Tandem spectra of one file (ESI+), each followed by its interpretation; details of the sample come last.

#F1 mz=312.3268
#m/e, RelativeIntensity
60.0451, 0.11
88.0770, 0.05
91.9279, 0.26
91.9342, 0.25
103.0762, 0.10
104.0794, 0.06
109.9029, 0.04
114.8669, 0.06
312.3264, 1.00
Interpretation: The ion is C20H42NO+. This scan alone may not settle the call. RT = 470 s

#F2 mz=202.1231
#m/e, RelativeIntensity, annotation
174.0915, 0.44, C11H12NO+ (loss of C2H4)
175.0950, 0.04, 
202.1228, 1.00, precursor
Interpretation: [M+H]+ of C13H15NO; best candidate, uncertain: 6-ethoxy-2,4-dimethylquinoline, CCOc1ccc2nc(C)cc(C)c2c1. (p = 0.66). RT = 469 s.
Possible structures for C13H15NO [M+H]+ (probability): 6-ethoxy-2,4-dimethylquinoline, CCOc1ccc2nc(C)cc(C)c2c1 (66%) | not listed (34%)

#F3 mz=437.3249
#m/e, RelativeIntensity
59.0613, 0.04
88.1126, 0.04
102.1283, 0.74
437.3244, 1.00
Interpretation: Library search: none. No confident formula. By mass alone: 102.1283 C6H16N+, 88.1126 C5H14N+, 59.0613 C2H7N2+. RT = 468 s

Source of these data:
Source: Homo sapiens
Acquired on: Q-Exactive
Preparation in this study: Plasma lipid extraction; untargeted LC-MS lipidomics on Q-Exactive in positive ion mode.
This injection: clinical group: early-stage lung cancer; method: positive mode LC-MS, Q-Exactive; material: plasma
Study: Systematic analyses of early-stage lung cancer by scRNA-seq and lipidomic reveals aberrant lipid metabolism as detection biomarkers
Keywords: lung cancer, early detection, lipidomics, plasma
